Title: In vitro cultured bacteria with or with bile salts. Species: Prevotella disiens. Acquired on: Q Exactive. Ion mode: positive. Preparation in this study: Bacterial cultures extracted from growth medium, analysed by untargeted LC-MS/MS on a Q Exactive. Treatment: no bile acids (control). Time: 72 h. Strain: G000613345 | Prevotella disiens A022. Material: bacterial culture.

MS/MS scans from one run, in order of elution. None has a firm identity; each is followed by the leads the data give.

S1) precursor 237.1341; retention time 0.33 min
TALL, above 30% of base peak: 60.045 [C2H6NO+] 110.071 [C5H8N3+] 136.076 [C8H10NO+] 150.058 237.135 [precursor]
MEDIUM, 5-30%: 56.050 [C3H6N+] 70.065 [C4H8N+] 72.081 [C4H10N+] 84.081 [C5H10N+] 86.097 [C5H12N+] 104.053 111.075 129.102 [C6H13N2O+] 133.032 143.082 [C6H11N2O2+ (C5H6N2 lost)] 146.060 [C9H8NO+ (C2H9N3O lost)] 164.118 [C9H14N3+ (C2H3NO2 lost)] 166.061 [C7H8N3O2+ (C4H9N lost)] 195.074 209.140 [C10H17N4O+ (CO lost)] 220.108 [C11H14N3O2+ (NH3 lost)]
SHORT, below 5%: 69.070 [C5H9+] 74.060 [C3H8NO+] 82.053 84.044 [C4H6NO+] 87.055 [C3H7N2O+] 102.055 [C4H8NO2+] 119.049 [C8H7O+] 130.050 138.067 [C6H8N3O+ (C5H9NO lost)] 142.048 151.062 175.119 189.087 190.054 191.085
What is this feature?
Best ion formula, uncertain: C11H17N4O2+. Estimated probability 0.80.
Ranked candidates for C11H18N4O3 [M+H-H2O]+: histidyl-dl-valine, CC(C)C(NC(=O)C(N)Cc1cnc[nH]1)C(=O)O 0.22; something else 0.78

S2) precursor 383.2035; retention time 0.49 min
TALL, above 30% of base peak: 70.065 [C4H8N+] 84.081 [C5H10N+] 86.096 [C5H12N+] 110.071 [C5H8N3+] 116.071 [C5H10NO2+] 120.081 [C8H10N+] 129.102 [C6H13N2O+] 136.076 [C8H10NO+] 156.077 [C6H10N3O2+] 164.082 [C8H10N3O+] 225.098 [C9H13N4O3+]
MEDIUM, 5-30%: 60.045 [C2H6NO+] 72.081 [C4H10N+] 84.044 [C4H6NO+] 112.087 [C5H10N3+] 115.087 [C5H11N2O+] 130.050 [C5H8NO3+] 132.102 [C6H14NO2+] 165.055 [C9H9O3+] 166.086 [C9H12NO2+] 175.072 [C6H11N2O4+] 175.108 [C7H15N2O3+] 176.016 182.082 [C9H12NO3+] 208.072 [C9H10N3O3+] 213.124 [C10H17N2O3+] 219.134 [C9H19N2O4+] 235.083 [C10H11N4O3+] 238.016 253.093 [C10H13N4O4+] 253.166 [C12H21N4O2+] 268.141 [C11H18N5O3+] 269.161 [C12H21N4O3+] 288.203 366.177 [C16H24N5O5+ (NH3 lost)] 383.205 [precursor]
Which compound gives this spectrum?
Best ion formula, uncertain: C16H27N6O5+. Estimated probability 0.70.
Ranked candidates for C16H26N6O5 [M+H]+: CC(C)CC(N)C(=O)NC(CC(N)=O)C(=O)NC(Cc1cnc[nH]1)C(=O)O 0.20; CCC(C)C(N)C(=O)NC(CC(N)=O)C(=O)NC(Cc1cnc[nH]1)C(=O)O 0.06; CCC(C)C(NC(=O)C(N)CC(N)=O)C(=O)NC(Cc1cnc[nH]1)C(=O)O 0.05; CC(C)CC(NC(=O)C(N)CC(N)=O)C(=O)NC(Cc1cnc[nH]1)C(=O)O 0.04; something else 0.65

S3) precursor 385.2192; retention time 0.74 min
TALL, above 30% of base peak: 70.065 [C4H8N+] 72.081 [C4H10N+] 84.081 [C5H10N+] 86.096 [C5H12N+] 116.071 [C5H10NO2+] 129.103 [C6H13N2O+] 252.073 286.151 [C11H20N5O4+ (C5H9NO lost)] 385.220 [precursor]
MEDIUM, 5-30%: 60.056 74.060 [C3H8NO+] 84.045 [C4H6NO+] 91.890 110.072 [C5H8N3+] 112.087 [C5H10N3+] 115.087 [C5H11N2O+] 118.086 [C5H12NO2+] 120.066 [C4H10NO3+] 127.087 [C6H11N2O+] 130.106 143.082 [C6H11N2O2+] 154.061 [C6H8N3O2+] 155.082 [C7H11N2O2+] 157.108 [C6H13N4O+] 169.134 [C9H17N2O+] 175.119 [C6H15N4O2+] 183.149 [C10H19N2O+] 193.067 209.092 [C10H13N2O3+] 225.171 [C11H21N4O+] 229.781 252.746 253.076 269.125 [C11H17N4O4+] 270.193 [C12H24N5O2+] 272.172 [C11H22N5O3+]
Best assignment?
Best ion formula, uncertain: C16H29N6O5+. Estimated probability 0.79.

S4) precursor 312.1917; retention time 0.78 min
TALL, above 30% of base peak: 70.065 [C4H8N+] 116.071 [C5H10NO2+] 169.134 [C9H17N2O+] 197.129 [C10H17N2O2+]
MEDIUM, 5-30%: 72.081 [C4H10N+] 84.081 [C5H10N+] 86.096 [C5H12N+] 129.103 [C6H13N2O+] 170.137
SHORT, below 5%: 71.069 110.071 [C5H8N3+] 215.139 [C10H19N2O3+ (C5H7NO lost)]
Annotation?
Tentatively Pro-Val-Pro, CC(C)C(NC(=O)C1CCCN1)C(=O)N1CCCC1C(=O)O or a related isomer (C15H25N3O4, [M+H]+). Likely class: Carboxylic acids and derivatives. Estimated probability 0.61.
Ranked candidates for C15H25N3O4 [M+H]+: Pro-Val-Pro, CC(C)C(NC(=O)C1CCCN1)C(=O)N1CCCC1C(=O)O 0.61; Val-pro-pro, CC(C)C(N)C(=O)N1CCCC1C(=O)N1CCCC1C(=O)O 0.06; something else 0.33

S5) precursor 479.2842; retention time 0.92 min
TALL, above 30% of base peak: 251.137 [C11H20N2NaO3+]
MEDIUM, 5-30%: 70.065 [C4H8N+] 84.081 [C5H10N+] 86.097 [C5H12N+] 129.102 [C6H13N2O+] 138.053 [C5H9NNaO2+] 154.084 [C6H13NNaO2+] 252.140
Best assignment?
Ion formula C22H40N4NaO6+; adduct and structure open. A better scan would help confirm this. Estimated probability 0.92.

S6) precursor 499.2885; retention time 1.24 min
TALL, above 30% of base peak: 84.081 [C5H10N+] 129.102 [C6H13N2O+]
MEDIUM, 5-30%: 70.065 [C4H8N+] 72.081 [C4H10N+] 84.045 [C4H6NO+] 86.096 [C5H12N+] 101.071 [C4H9N2O+] 129.066 [C5H9N2O2+] 205.097 [C11H13N2O2+] 222.124 [C11H16N3O2+] 240.134 [C11H18N3O3+] 243.134 [C11H19N2O4+] 260.197 [C12H26N3O3+] 261.144 [C11H21N2O5+] 353.219 [C17H29N4O4+]
SHORT, below 5%: 242.150 [C11H20N3O3+]
What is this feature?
Ion C22H39N6O7+, likely [M+H]+ of C22H38N6O7; structure open. Estimated probability 0.73.

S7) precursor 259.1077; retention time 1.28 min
TALL, above 30% of base peak: 84.045 [C4H6NO+] 86.096 120.081 [C8H10N+] 197.129 231.113 [C13H15N2O2+ (CO lost)]
MEDIUM, 5-30%: 72.081 [C4H10N+] 84.081 [C5H10N+] 100.076 [C5H10NO+] 121.084 129.102 132.102 141.103 150.059 167.082 [C8H11N2O2+ (C6H4O lost)] 169.134 186.092 [C12H12NO+ (C2H3NO2 lost)] 259.108 [precursor]
SHORT, below 5%: 69.070 [C5H9+] 70.066 [C4H8N+] 232.116
Identity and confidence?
Ion formula C14H15N2O3+; adduct and structure open. Likely class: Carboxylic acids and derivatives. Estimated probability 0.99.
Ranked candidates for C14H16N2O4 [M+H-H2O]+: 3-(5-benzyl-3,6-dioxopiperazin-2-yl)propanoic acid, O=C(O)CCC1NC(=O)C(Cc2ccccc2)NC1=O 0.41; something else 0.59

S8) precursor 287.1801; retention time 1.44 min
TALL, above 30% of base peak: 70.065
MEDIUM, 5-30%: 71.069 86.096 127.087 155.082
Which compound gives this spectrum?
Best ion formula, uncertain: C13H24N3O4+. What was isolated is the M+1 isotope of that ion. Estimated probability 0.50.

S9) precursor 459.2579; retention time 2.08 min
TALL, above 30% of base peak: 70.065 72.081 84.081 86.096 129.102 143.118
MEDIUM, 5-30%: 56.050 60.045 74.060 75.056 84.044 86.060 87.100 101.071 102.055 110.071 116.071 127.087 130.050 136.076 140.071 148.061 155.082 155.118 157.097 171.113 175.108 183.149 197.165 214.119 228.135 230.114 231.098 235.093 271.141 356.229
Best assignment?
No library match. Formula: undetermined. Low-mass fragments fit 171.113 C8H15N2O2+, 157.097 C7H13N2O2+, 155.118 C8H15N2O+, 155.082 C7H11N2O2+, 148.061 C5H10NO4+, 143.118 C7H15N2O+, 140.071 C7H10NO2+, 136.076 C8H10NO+, 130.050 C5H8NO3+, 129.102 C6H13N2O+, 127.087 C6H11N2O+, 116.071 C5H10NO2+, 110.071 C5H8N3+, 102.055 C4H8NO2+, 101.071 C4H9N2O+, 86.096 C5H12N+, 86.060 C4H8NO+, 84.081 C5H10N+, 84.044 C4H6NO+, 75.056 C2H7N2O+, 74.060 C3H8NO+, 72.081 C4H10N+, 70.065 C4H8N+, 60.045 C2H6NO+, 56.050 C3H6N+. Commonly read as 110.071 (histidine immonium), 86.096 (leucine or isoleucine immonium), 84.081 (lysine or pipecolate immonium), though other structures fit.

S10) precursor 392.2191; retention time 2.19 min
TALL, above 30% of base peak: 70.065 [C4H8N+] 86.096 [C5H12N+] 116.071 [C5H10NO2+] 136.076 [C8H10NO+] 149.023 [C8H5O3+] 249.160 [C14H21N2O2+]
MEDIUM, 5-30%: 57.070 [C4H9+] 71.086 [C5H11+] 72.081 [C4H10N+] 84.044 [C4H6NO+] 84.081 [C5H10N+] 87.100 110.071 [C5H8N3+] 120.081 [C8H10N+] 129.102 [C6H13N2O+] 137.079 150.027 167.034 [C8H7O4+] 199.108 [C9H15N2O3+] 227.103 [C10H15N2O4+] 250.163 277.155 [C15H21N2O3+]
SHORT, below 5%: 69.070 [C5H9+] 71.069 102.055 [C4H8NO2+] 117.074 233.165 [C14H21N2O+]
What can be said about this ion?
Tentatively Ile-Tyr-Pro, CCC(C)C(N)C(=O)NC(Cc1ccc(O)cc1)C(=O)N1CCCC1C(=O)O or a related isomer (C20H29N3O5, [M+H]+). Likely class: Carboxylic acids and derivatives. Estimated probability 0.52.
Ranked candidates for C20H29N3O5 [M+H]+: Ile-Tyr-Pro, CCC(C)C(N)C(=O)NC(Cc1ccc(O)cc1)C(=O)N1CCCC1C(=O)O 0.11; Leu-Tyr-Pro, CC(C)CC(N)C(=O)NC(Cc1ccc(O)cc1)C(=O)N1CCCC1C(=O)O 0.09; something else 0.80

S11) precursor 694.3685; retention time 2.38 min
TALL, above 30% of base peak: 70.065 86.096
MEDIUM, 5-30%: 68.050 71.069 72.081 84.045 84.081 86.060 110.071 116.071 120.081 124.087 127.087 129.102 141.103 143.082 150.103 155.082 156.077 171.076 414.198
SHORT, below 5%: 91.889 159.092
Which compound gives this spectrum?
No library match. Formula: undetermined. Low-mass fragments fit 171.076 C7H11N2O3+, 156.077 C6H10N3O2+, 155.082 C7H11N2O2+, 150.103 C8H12N3+, 143.082 C6H11N2O2+, 141.103 C7H13N2O+, 129.102 C6H13N2O+, 127.087 C6H11N2O+, 124.087 C6H10N3+, 120.081 C8H10N+, 116.071 C5H10NO2+, 110.071 C5H8N3+, 86.096 C5H12N+, 86.060 C4H8NO+, 84.081 C5H10N+, 84.045 C4H6NO+, 72.081 C4H10N+, 70.065 C4H8N+, 68.050 C4H6N+. Commonly read as 110.071 (histidine immonium), 86.096 (leucine or isoleucine immonium), 84.081 (lysine or pipecolate immonium), though other structures fit.

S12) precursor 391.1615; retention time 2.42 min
TALL, above 30% of base peak: 70.065 [C4H8N+] 72.081 [C4H10N+] 86.096 [C5H12N+] 120.081 [C8H10N+] 149.023 [C8H5O3+]
MEDIUM, 5-30%: 57.070 [C4H9+] 71.086 [C5H11+] 84.044 [C4H6NO+] 84.081 [C5H10N+] 88.039 [C3H6NO2+] 110.071 [C5H8N3+] 116.071 [C5H10NO2+] 129.102 [C6H13N2O+] 132.102 [C6H14NO2+] 134.045 [C4H8NO4+] 136.076 [C8H10NO+] 150.027 166.086 [C9H12NO2+] 167.034 [C8H7O4+] 183.150 [C10H19N2O+] 231.113 [C13H15N2O2+] 260.102 [C13H14N3O3+]
SHORT, below 5%: 117.102 [C5H13N2O+] 121.084 181.061 [C8H9N2O3+] 209.056 [C9H9N2O4+] 214.098 [C12H12N3O+] 228.134 [C10H18N3O3+]
Best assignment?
Best ion formula, uncertain: C18H23N4O6+. Estimated probability 0.76.

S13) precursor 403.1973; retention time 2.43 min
TALL, above 30% of base peak: 70.065 [C4H8N+] 72.081 [C4H10N+] 84.044 [C4H6NO+] 84.081 [C5H10N+] 86.096 [C5H12N+] 120.081 [C8H10N+] 129.066 [C5H9N2O2+] 129.102 [C6H13N2O+] 166.086 [C9H12NO2+] 240.098 [C10H14N3O4+]
MEDIUM, 5-30%: 56.050 [C3H6N+] 60.045 [C2H6NO+] 70.029 [C3H4NO+] 74.060 [C3H8NO+] 86.060 [C4H8NO+] 91.889 101.071 [C4H9N2O+] 102.055 [C4H8NO2+] 110.071 [C5H8N3+] 116.071 [C5H10NO2+] 130.065 [C9H8N+] 130.106 132.102 [C6H14NO2+] 157.097 [C7H13N2O2+] 159.092 [C10H11N2+] 159.113 [C7H15N2O2+] 171.077 [C7H11N2O3+] 171.113 [C8H15N2O2+] 173.129 [C8H17N2O2+] 188.071 [C11H10NO2+] 195.077 [C9H11N2O3+] 199.108 [C9H15N2O3+] 205.097 [C11H13N2O2+] 212.103 [C9H14N3O3+] 231.113 [C13H15N2O2+] 277.118 [C14H17N2O4+]
What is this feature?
Best ion formula, uncertain: C20H27N4O5+. Estimated probability 0.70.

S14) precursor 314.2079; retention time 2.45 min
TALL, above 30% of base peak: 86.096 [C5H12N+] 157.133 [C8H17N2O+] 201.124 [C9H17N2O3+]
MEDIUM, 5-30%: 70.065 [C4H8N+] 72.081 [C4H10N+] 84.081 [C5H10N+] 110.072 [C5H8N3+] 112.112 [C7H14N+] 116.071 [C5H10NO2+] 120.081 [C8H10N+] 129.102 [C6H13N2O+] 132.102 [C6H14NO2+] 155.118 [C8H15N2O+] 169.133 [C9H17N2O+] 185.093 [C8H13N2O3+] 185.129 [C9H17N2O2+] 197.129 [C10H17N2O2+] 203.139 [C9H19N2O3+]
SHORT, below 5%: 86.060 [C4H8NO+]
Which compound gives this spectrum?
Best ion formula, uncertain: C15H28N3O4+. Another ion of the same compound would help confirm this. Estimated probability 0.83.

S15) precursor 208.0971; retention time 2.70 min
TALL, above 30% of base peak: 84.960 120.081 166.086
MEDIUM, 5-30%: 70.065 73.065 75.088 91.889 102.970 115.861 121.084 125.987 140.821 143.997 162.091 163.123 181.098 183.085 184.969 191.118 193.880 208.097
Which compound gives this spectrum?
Likely N-acetylphenylalanine, CC(=O)NC(Cc1ccccc1)C(=O)O (C11H13NO3, [M+H]+). Much of the strong signal is not assigned to this ion.
